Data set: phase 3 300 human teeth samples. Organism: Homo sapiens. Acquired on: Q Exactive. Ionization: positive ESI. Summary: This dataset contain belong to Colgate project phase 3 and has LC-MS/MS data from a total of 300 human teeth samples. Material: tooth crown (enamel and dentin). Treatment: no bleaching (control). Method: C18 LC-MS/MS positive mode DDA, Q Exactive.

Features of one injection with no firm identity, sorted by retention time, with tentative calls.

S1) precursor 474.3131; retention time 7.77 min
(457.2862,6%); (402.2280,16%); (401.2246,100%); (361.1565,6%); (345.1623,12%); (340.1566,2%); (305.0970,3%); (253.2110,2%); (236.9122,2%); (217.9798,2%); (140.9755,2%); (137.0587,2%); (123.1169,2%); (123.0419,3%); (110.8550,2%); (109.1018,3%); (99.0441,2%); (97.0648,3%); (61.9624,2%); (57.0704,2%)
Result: Best ion formula, uncertain: C28H45NO3P+.

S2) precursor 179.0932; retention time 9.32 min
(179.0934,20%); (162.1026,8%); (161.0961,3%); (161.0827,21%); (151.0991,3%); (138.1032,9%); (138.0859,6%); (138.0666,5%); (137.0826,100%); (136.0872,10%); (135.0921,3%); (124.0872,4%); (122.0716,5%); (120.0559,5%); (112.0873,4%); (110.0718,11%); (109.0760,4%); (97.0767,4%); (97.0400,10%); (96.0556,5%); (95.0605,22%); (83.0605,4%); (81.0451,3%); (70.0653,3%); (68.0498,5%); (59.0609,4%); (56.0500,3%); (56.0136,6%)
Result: Neutral losses: H2O to 161.0827, C2H2O to 137.0826, HNCO to 136.0872. Ion C8H11N4O+, likely [M+H]+ of C8H10N4O; structure open.

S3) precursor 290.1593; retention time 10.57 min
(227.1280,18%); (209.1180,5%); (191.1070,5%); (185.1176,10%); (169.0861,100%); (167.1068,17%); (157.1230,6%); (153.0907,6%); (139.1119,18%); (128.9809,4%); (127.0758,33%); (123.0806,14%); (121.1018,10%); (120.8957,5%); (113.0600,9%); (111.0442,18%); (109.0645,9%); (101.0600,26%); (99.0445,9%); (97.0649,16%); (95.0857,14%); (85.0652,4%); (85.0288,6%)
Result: Ion C13H24NO6+, likely [M+NH4]+ of C13H20O6; structure open.
Possible structures for C13H20O6 [M+NH4]+ (probability): 6,8-dioxotridecanedioic acid, O=C(O)CCCCC(=O)CC(=O)CCCCC(=O)O 0.05 | CCC1CC(=O)OC(C)CC(=O)OC(C)CC(=O)O1 0.03 | CC(C)(CC(=O)CC(=O)CC(C)(C)C(=O)O)C(=O)O (in silico) 0.03 | other 0.89

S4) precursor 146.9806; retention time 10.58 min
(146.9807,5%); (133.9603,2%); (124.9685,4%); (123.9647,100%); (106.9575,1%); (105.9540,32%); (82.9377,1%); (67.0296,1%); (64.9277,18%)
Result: Reads as magnesium adduct ion (MgC2H4N2O2Cl+).
